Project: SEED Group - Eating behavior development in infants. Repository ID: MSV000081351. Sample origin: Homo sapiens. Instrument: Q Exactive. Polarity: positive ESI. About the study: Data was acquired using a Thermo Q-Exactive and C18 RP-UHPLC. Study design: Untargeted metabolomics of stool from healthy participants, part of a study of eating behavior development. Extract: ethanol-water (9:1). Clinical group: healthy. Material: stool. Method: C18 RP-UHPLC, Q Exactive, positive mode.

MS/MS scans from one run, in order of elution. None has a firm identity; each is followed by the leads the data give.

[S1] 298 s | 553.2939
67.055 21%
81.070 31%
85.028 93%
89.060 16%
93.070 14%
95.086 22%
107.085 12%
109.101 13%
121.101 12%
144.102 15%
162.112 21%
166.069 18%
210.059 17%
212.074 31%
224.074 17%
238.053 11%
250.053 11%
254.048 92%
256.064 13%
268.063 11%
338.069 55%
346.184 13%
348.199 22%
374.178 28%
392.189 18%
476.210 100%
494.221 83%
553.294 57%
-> Mass differences fit C3H9N to 494.221. Candidate ion formulas, none certain: C28H45N2O7S+ (100% of fragment height). Assuming C28H45N2O7S+: main product ions: 494.221 C25H36NO7S+, 476.210 C25H34NO6S+, 392.189 C21H30NO4S+, 374.178 C21H28NO3S+, 348.199 C20H30NO2S+, 346.184 C20H28NO2S+, 338.069 C15H16NO6S+, 268.063 C12H14NO4S+, 256.064 C11H14NO4S+, 254.048 C11H12NO4S+, 250.053 C12H12NO3S+, 238.053 C11H12NO3S+, 224.074 C11H14NO2S+, 212.074 C10H14NO2S+, 210.059 C10H12NO2S+, 166.069 C9H12NS+, 162.112 C7H16NO3+, 144.102 C7H14NO2+, 121.101 C9H13+, 109.101 C8H13+, 107.085 C8H11+, 95.086 C7H11+, 93.070 C7H9+, 85.028 C4H5O2+, 81.070 C6H9+, 67.055 C5H7+. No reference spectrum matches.

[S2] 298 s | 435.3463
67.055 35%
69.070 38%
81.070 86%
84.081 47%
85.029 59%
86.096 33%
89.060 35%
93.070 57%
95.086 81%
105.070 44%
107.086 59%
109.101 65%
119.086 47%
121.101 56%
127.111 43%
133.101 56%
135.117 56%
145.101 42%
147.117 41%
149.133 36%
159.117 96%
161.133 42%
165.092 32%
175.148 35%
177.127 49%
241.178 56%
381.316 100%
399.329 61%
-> Low-mass fragments fit 165.092 C10H13O2+, 161.133 C12H17+, 159.117 C12H15+, 149.133 C11H17+, 147.117 C11H15+, 145.101 C11H13+, 135.117 C10H15+, 127.111 C8H15O+, 121.101 C9H13+, 119.086 C9H11+, 109.101 C8H13+, 107.086 C8H11+, 105.070 C8H9+, 95.086 C7H11+, 93.070 C7H9+, 89.060 C4H9O2+, 86.096 C5H12N+, 85.029 C4H5O2+, 84.081 C5H10N+, 81.070 C6H9+, 69.070 C5H9+, 67.055 C5H7+. Possible markers: 89.060 (polyethylene glycol unit), 86.096 (leucine or isoleucine immonium), 84.081 (lysine or pipecolate immonium). No formula scored well. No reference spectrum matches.

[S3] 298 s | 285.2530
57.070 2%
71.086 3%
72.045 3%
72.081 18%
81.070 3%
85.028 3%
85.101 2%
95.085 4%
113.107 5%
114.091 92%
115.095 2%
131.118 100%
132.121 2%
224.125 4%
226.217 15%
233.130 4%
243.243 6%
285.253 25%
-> Likely formula C16H32N2O2 ([M+H]+, ion C16H33N2O2+). Confidence 0.86.
Candidates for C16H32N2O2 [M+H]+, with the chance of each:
- 0.20 CCCCCCCCCC(=O)NCCCCNC(C)=O (in silico)
- 0.80 something else
Assigned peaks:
- 285.253 = precursor
- 243.243 = C14H31N2O+
- 226.217 = C14H28NO+
- 131.118 = C6H15N2O+
- 114.091 = C6H12NO+
- 113.107 = C6H13N2+
- 72.081 = C4H10N+

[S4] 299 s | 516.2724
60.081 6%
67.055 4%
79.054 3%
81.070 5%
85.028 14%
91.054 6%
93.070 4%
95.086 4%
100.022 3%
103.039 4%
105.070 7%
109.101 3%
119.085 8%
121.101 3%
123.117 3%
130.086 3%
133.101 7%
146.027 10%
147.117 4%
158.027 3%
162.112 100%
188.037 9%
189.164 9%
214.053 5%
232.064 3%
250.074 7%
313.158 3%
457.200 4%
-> Ion formula probably C27H43NNaO5S+. Another ion of the same compound would help confirm this. Confidence 0.57.
Assigned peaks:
- 250.074 = C9H16NO5S+
- 214.053 = C9H12NO3S+
- 189.164 = C14H21+
- 188.037 = C7H10NO3S+
- 162.112 = C7H16NO3+
- 146.027 = C5H8NO2S+
- 119.085 = C9H11+
- 105.070 = C8H9+
- 95.086 = C7H11+
- 91.054 = C7H7+
- 85.028 = C4H5O2+
- 81.070 = C6H9+
- 60.081 = C3H10N+

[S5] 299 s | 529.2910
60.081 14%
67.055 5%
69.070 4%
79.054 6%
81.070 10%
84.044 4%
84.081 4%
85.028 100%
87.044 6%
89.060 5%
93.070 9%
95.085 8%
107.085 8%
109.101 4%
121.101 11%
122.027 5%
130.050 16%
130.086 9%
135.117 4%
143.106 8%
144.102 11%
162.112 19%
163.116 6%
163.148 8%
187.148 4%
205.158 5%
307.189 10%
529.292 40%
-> Low-mass fragments fit 163.148 C12H19+, 162.112 C7H16NO3+, 144.102 C7H14NO2+, 143.106 C8H15O2+, 130.086 C6H12NO2+, 130.050 C5H8NO3+, 121.101 C9H13+, 107.085 C8H11+, 95.085 C7H11+, 93.070 C7H9+, 89.060 C4H9O2+, 87.044 C4H7O2+, 85.028 C4H5O2+, 81.070 C6H9+, 79.054 C6H7+, 60.081 C3H10N+. Possible markers: 85.028 (the acylcarnitine marker). Candidate ion formulas, none certain: C29H41N2O7+ (96% of fragment height). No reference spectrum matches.

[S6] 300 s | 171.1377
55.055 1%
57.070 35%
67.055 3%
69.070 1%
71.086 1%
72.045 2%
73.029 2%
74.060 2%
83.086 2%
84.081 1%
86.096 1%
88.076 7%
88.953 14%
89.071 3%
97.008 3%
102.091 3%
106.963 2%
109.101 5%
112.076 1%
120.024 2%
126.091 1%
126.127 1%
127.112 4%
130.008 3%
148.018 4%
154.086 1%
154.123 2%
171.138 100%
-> [M+H-H2O]+ of C10H20O3; a weak lead is 2-hydroxyethyl octanoate, CCCCCCCC(=O)OCCO or something close to it. Confidence 0.51.
Candidates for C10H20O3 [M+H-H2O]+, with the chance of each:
- 0.36 2-hydroxyethyl octanoate, CCCCCCCC(=O)OCCO
- 0.64 something else
Assigned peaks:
- 171.138 = precursor
- 127.112 = C8H15O+
- 109.101 = C8H13+
- 83.086 = C6H11+
- 73.029 = C3H5O2+
- 67.055 = C5H7+
- 57.070 = C4H9+

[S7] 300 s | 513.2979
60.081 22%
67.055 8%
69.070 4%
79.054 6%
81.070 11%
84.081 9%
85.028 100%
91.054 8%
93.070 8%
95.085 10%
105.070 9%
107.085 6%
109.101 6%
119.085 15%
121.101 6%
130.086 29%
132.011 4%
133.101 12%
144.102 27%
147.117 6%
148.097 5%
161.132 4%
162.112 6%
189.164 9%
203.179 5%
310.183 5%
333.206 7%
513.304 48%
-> Low-mass fragments fit 162.112 C7H16NO3+, 147.117 C11H15+, 144.102 C7H14NO2+, 130.086 C6H12NO2+, 121.101 C9H13+, 119.085 C9H11+, 109.101 C8H13+, 107.085 C8H11+, 105.070 C8H9+, 95.085 C7H11+, 93.070 C7H9+, 91.054 C7H7+, 85.028 C4H5O2+, 84.081 C5H10N+, 81.070 C6H9+, 79.054 C6H7+, 67.055 C5H7+, 60.081 C3H10N+. Possible markers: 85.028 (the acylcarnitine marker). Candidate ion formulas, none certain: C26H45N2O6S+ (100% of fragment height). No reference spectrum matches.

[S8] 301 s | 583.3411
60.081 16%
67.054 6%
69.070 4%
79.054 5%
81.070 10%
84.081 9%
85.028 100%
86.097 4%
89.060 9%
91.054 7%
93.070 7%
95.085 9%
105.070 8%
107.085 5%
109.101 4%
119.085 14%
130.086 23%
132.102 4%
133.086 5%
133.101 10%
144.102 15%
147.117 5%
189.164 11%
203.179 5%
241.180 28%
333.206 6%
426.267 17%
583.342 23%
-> Low-mass fragments fit 144.102 C7H14NO2+, 130.086 C6H12NO2+, 119.085 C9H11+, 107.085 C8H11+, 105.070 C8H9+, 95.085 C7H11+, 93.070 C7H9+, 91.054 C7H7+, 89.060 C4H9O2+, 85.028 C4H5O2+, 84.081 C5H10N+, 81.070 C6H9+, 67.054 C5H7+, 60.081 C3H10N+. Possible markers: 85.028 (the acylcarnitine marker). Candidate ion formulas, none certain: C30H51N2O7S+ (100% of fragment height). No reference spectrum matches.

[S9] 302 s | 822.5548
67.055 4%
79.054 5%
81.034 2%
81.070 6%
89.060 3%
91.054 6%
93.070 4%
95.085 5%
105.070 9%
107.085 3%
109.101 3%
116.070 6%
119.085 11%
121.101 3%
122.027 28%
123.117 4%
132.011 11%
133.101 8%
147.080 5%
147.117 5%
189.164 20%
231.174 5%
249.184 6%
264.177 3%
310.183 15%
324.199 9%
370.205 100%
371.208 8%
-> Low-mass fragments fit 147.117 C11H15+, 119.085 C9H11+, 116.070 C5H10NO2+, 105.070 C8H9+, 95.085 C7H11+, 91.054 C7H7+, 81.070 C6H9+. No formula scored well. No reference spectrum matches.

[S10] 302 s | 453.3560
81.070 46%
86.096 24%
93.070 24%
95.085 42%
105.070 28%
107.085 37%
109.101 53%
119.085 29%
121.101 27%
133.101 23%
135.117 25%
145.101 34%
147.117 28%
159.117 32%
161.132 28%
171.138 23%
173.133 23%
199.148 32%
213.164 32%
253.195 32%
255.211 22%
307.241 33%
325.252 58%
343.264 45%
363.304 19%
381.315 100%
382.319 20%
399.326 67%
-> Mass differences fit 3 H2O to 399.326. Low-mass fragments fit 173.133 C13H17+, 171.138 C10H19O2+, 161.132 C12H17+, 159.117 C12H15+, 147.117 C11H15+, 145.101 C11H13+, 135.117 C10H15+, 121.101 C9H13+, 119.085 C9H11+, 109.101 C8H13+, 107.085 C8H11+, 105.070 C8H9+, 95.085 C7H11+, 93.070 C7H9+, 86.096 C5H12N+, 81.070 C6H9+. Possible markers: 86.096 (leucine or isoleucine immonium). No formula scored well. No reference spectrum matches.

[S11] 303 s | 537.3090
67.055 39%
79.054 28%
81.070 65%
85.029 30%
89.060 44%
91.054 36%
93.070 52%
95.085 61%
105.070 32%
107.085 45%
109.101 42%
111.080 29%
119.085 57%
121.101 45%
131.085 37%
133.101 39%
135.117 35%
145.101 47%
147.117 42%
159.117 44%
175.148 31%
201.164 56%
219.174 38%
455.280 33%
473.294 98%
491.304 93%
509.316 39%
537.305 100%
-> Mass differences fit CO to 509.316, CH2O2 to 491.304, CH2O2 + H2O to 473.294. Low-mass fragments fit 159.117 C12H15+, 147.117 C11H15+, 145.101 C11H13+, 135.117 C10H15+, 131.085 C10H11+, 121.101 C9H13+, 119.085 C9H11+, 111.080 C7H11O+, 109.101 C8H13+, 107.085 C8H11+, 105.070 C8H9+, 95.085 C7H11+, 93.070 C7H9+, 91.054 C7H7+, 89.060 C4H9O2+, 85.029 C4H5O2+, 81.070 C6H9+, 79.054 C6H7+, 67.055 C5H7+. Possible markers: 91.054 (benzyl or tropylium), 89.060 (polyethylene glycol unit). No formula scored well. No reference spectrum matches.

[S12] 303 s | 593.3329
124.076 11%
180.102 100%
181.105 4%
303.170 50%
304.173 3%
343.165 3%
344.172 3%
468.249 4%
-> Likely Urobilinogen, CCC1=C(C)C(Cc2[nH]c(Cc3[nH]c(CC4NC(=O)C(C)=C4CC)c(C)c3CCC(=O)O)c(CCC(=O)O)c2C)NC1=O (C33H44N4O6, [M+H]+). Likely class: Tetrapyrroles and derivatives. Confidence 0.70.
Candidates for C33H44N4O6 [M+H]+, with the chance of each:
- 0.70 Urobilinogen, CCC1=C(C)C(Cc2[nH]c(Cc3[nH]c(CC4NC(=O)C(C)=C4CC)c(C)c3CCC(=O)O)c(CCC(=O)O)c2C)NC1=O
- 0.06 CCC1=C(C)C(Cc2[nH]c(Cc3[nH]c(CC4NC(=O)C(CC)=C4C)c(C)c3CCC(=O)O)c(CCC(=O)O)c2C)NC1=O
- 0.24 something else
Assigned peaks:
- 303.170 = C17H23N2O3+
- 180.102 = C10H14NO2+
- 124.076 = C7H10NO+

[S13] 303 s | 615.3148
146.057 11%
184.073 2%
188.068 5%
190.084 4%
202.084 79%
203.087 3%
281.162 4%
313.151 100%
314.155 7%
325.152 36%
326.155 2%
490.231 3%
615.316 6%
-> Likely Urobilinogen, CCC1=C(C)C(Cc2[nH]c(Cc3[nH]c(CC4NC(=O)C(C)=C4CC)c(C)c3CCC(=O)O)c(CCC(=O)O)c2C)NC1=O (C33H44N4O6, [M+Na]+). Confidence 0.74.
Candidates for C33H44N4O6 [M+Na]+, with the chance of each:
- 0.74 Urobilinogen, CCC1=C(C)C(Cc2[nH]c(Cc3[nH]c(CC4NC(=O)C(C)=C4CC)c(C)c3CCC(=O)O)c(CCC(=O)O)c2C)NC1=O
- 0.08 CCC1=C(C)C(Cc2[nH]c(Cc3[nH]c(CC4NC(=O)C(CC)=C4C)c(C)c3CCC(=O)O)c(CCC(=O)O)c2C)NC1=O
- 0.18 something else
Assigned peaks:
- 615.316 = precursor
- 325.152 = C17H22N2NaO3+
- 202.084 = C10H13NNaO2+
- 190.084 = C9H13NNaO2+
- 188.068 = C9H11NNaO2+
- 146.057 = C7H9NNaO+

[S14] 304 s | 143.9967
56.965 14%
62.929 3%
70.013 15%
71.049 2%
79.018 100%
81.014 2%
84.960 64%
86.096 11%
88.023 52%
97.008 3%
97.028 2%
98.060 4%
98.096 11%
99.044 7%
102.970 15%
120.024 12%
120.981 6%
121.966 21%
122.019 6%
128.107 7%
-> Low-mass fragments fit 79.018 C5H3O+. No formula scored well. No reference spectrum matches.

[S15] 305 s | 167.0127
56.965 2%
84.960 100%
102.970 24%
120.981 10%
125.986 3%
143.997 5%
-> Reads as inorganic or metal-containing ion. Confidence 0.80.

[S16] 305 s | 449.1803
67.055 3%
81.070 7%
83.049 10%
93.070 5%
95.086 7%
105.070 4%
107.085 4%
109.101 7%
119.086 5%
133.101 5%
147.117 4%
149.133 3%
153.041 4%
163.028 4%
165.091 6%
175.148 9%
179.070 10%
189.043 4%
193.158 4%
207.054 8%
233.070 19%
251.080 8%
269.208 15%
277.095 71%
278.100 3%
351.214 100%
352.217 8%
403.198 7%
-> Low-mass fragments fit 165.091 C10H13O2+, 119.086 C9H11+, 109.101 C8H13+, 95.086 C7H11+, 83.049 C5H7O+, 81.070 C6H9+. No formula scored well. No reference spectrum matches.

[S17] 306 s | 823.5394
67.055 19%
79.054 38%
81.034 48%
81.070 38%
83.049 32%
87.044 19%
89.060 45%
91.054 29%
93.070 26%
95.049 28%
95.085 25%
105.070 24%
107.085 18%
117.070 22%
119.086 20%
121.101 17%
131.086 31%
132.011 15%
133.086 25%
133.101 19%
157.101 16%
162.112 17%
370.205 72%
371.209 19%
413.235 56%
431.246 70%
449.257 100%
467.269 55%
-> Low-mass fragments fit 162.112 C7H16NO3+, 157.101 C12H13+, 131.086 C10H11+, 121.101 C9H13+, 119.086 C9H11+, 117.070 C9H9+, 107.085 C8H11+, 105.070 C8H9+, 95.085 C7H11+, 95.049 C6H7O+, 93.070 C7H9+, 91.054 C7H7+, 89.060 C4H9O2+, 87.044 C4H7O2+, 83.049 C5H7O+, 81.070 C6H9+, 81.034 C5H5O+, 79.054 C6H7+, 67.055 C5H7+. Possible markers: 91.054 (benzyl or tropylium), 89.060 (polyethylene glycol unit). No formula scored well. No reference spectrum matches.

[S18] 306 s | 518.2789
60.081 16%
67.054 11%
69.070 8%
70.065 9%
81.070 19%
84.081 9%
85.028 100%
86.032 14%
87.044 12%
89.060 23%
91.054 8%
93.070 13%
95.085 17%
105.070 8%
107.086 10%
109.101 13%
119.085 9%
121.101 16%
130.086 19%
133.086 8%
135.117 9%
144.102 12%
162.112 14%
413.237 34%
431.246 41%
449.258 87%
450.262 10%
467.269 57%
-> Low-mass fragments fit 162.112 C7H16NO3+, 144.102 C7H14NO2+, 135.117 C10H15+, 130.086 C6H12NO2+, 121.101 C9H13+, 119.085 C9H11+, 109.101 C8H13+, 107.086 C8H11+, 105.070 C8H9+, 95.085 C7H11+, 93.070 C7H9+, 91.054 C7H7+, 89.060 C4H9O2+, 87.044 C4H7O2+, 85.028 C4H5O2+, 84.081 C5H10N+, 81.070 C6H9+, 70.065 C4H8N+, 69.070 C5H9+, 67.054 C5H7+, 60.081 C3H10N+. Possible markers: 89.060 (polyethylene glycol unit), 85.028 (the acylcarnitine marker). No formula scored well. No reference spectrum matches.

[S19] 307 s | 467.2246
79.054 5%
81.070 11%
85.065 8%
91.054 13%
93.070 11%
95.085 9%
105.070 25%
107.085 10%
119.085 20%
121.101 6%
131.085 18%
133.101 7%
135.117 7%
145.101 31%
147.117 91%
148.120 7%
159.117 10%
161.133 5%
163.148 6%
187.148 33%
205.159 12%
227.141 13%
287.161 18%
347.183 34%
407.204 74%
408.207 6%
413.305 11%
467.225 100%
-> Likely formula C22H36O9 ([M+Na]+, ion C22H36NaO9+). Confidence 0.85.
Assigned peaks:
- 467.225 = precursor
- 407.204 = C20H32NaO7+
- 347.183 = C18H28NaO5+
- 287.161 = C16H24NaO3+
- 227.141 = C14H20NaO+
- 205.159 = C14H21O+
- 187.148 = C14H19+
- 163.148 = C12H19+
- 161.133 = C12H17+
- 159.117 = C12H15+
- 147.117 = C11H15+
- 145.101 = C11H13+
- 135.117 = C10H15+
- 131.085 = C10H11+
- 121.101 = C9H13+
- 119.085 = C9H11+
- 107.085 = C8H11+
- 105.070 = C8H9+
- 95.085 = C7H11+
- 93.070 = C7H9+
- 91.054 = C7H7+
- 85.065 = C5H9O+
- 81.070 = C6H9+
- 79.054 = C6H7+
